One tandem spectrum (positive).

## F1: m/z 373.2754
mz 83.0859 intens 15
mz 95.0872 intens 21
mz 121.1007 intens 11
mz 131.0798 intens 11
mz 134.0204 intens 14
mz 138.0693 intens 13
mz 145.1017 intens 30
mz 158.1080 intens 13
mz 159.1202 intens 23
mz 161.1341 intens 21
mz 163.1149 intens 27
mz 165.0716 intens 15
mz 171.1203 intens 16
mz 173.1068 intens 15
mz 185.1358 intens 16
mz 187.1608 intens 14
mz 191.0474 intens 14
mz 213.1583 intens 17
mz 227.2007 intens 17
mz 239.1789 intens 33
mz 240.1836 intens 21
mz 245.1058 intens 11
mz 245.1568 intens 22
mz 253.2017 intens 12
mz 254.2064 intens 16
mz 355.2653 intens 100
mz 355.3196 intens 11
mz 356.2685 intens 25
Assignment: Best ion formula, uncertain: C24H37O3+. Some main peaks are unassigned, so the spectrum may be mixed. It comes off at 9.1 min.

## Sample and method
Species: Homo sapiens
Mass spectrometer: maXis
Method: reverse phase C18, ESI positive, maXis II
Extract: methanol-water (1:1)
Clinical group: healthy
Material: feces
Data set: twin study
Keywords: fecal, NAFLD, twins
MassIVE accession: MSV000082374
